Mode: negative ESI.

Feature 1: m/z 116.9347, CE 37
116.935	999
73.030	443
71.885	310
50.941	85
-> Tentative composition C3H2Br-. Elutes at 1.1 min.

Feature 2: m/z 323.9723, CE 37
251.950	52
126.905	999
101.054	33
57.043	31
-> Likely inorganic or metal-containing ion. Elutes at 1.4 min.

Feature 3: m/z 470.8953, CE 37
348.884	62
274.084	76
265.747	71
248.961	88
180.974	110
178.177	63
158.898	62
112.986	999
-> Likely inorganic or metal-containing ion. Elutes at 1.9 min.

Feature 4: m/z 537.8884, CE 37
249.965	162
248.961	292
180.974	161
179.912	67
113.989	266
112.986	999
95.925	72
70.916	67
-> Likely inorganic or metal-containing ion. Elutes at 1.9 min.

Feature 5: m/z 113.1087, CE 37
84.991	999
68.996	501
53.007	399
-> Tentative composition C6H13N2-. Some main peaks are unassigned, so the spectrum may be mixed. The spectrum may be mixed. Elutes at 2.5 min.

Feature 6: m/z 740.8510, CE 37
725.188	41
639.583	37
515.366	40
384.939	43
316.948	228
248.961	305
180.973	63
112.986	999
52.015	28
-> Likely salt cluster ion: C11H11O22Na9K-. Elutes at 2.6 min.

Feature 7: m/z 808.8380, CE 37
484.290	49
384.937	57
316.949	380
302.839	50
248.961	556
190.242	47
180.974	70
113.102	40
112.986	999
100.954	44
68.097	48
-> Likely salt cluster ion: C12H12O24Na10K-. Elutes at 2.6 min.

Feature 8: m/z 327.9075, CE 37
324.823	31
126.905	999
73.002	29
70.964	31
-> Likely inorganic or metal-containing ion. Elutes at 2.7 min.

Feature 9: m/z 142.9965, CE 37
130.080	81
117.122	85
75.009	999	C2H3O3- (loss of CHNaO2)
67.998	101
56.083	85
-> Tentative composition C3H4NaO5-. This ion alone may not settle the call. Elutes at 2.8 min.

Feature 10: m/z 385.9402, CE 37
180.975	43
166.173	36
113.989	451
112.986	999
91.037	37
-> Likely inorganic or metal-containing ion. Elutes at 3.0 min.

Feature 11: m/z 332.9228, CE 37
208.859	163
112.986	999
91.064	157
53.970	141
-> Likely inorganic or metal-containing ion. Elutes at 3.3 min.

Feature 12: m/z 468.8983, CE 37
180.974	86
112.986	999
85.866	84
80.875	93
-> Likely inorganic or metal-containing ion. Elutes at 3.3 min.

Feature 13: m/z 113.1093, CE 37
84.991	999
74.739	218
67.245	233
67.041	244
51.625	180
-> Tentative composition C6H13N2-. A better scan would help confirm this. Some main peaks are unassigned, so the spectrum may be mixed. The spectrum may be mixed. Elutes at 3.4 min.

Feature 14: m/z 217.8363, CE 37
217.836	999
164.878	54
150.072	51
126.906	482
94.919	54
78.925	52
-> Likely inorganic or metal-containing ion. Elutes at 3.4 min.

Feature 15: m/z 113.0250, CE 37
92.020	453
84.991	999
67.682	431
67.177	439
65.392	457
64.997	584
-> Tentative composition C5H5O3-. Some main peaks are unassigned, so the spectrum may be mixed. The spectrum may be mixed. Elutes at 3.8 min.

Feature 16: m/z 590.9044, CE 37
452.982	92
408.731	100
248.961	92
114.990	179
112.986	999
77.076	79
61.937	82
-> Likely inorganic or metal-containing ion. Elutes at 3.8 min.

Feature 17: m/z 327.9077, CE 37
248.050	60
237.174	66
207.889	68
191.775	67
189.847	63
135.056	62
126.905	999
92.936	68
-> Likely inorganic or metal-containing ion. Elutes at 4.0 min.

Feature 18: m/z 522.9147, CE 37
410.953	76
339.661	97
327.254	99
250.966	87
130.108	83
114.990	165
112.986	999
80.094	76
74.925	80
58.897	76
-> Likely inorganic or metal-containing ion. Elutes at 4.0 min.

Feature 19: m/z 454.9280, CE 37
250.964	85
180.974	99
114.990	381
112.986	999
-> Likely inorganic or metal-containing ion. Elutes at 4.1 min.

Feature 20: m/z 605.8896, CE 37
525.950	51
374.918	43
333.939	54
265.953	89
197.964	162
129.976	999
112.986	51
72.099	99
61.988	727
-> Likely inorganic or metal-containing ion. Elutes at 4.5 min.

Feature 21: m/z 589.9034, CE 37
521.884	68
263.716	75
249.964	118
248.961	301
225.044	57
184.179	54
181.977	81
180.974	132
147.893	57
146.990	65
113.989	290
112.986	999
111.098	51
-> Likely inorganic or metal-containing ion. Elutes at 4.5 min.

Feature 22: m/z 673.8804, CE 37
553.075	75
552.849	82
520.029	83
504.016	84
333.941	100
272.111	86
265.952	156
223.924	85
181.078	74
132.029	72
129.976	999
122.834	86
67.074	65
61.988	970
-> Likely inorganic or metal-containing ion. Elutes at 4.5 min.

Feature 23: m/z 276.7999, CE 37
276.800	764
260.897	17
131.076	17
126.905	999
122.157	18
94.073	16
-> Likely inorganic or metal-containing ion. Elutes at 4.7 min.

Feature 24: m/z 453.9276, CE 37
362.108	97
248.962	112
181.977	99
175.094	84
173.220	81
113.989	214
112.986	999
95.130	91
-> Likely inorganic or metal-containing ion. Elutes at 4.8 min.

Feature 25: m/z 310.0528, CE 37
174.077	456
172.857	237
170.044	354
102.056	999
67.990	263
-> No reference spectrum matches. Candidate ion formulas, none certain: C8H12N3O10- (85% of fragment height). Elutes at 4.8 min.

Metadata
Organism: Mus musculus
Mass spectrometer: Thermo Q Exactive Plus Orbitrap
Treatment: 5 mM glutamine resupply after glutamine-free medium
Genotype: wild type
Material: primary hepatocytes
Time: 60 min after glutamine
Run details: chromatography: Other; HILICpak VT50 2D column (150 mm x 2.0 mm, 5 µm particle size, Shodex, Japan)
Dataset: GLS2KO vs WT mouse hepatocytes
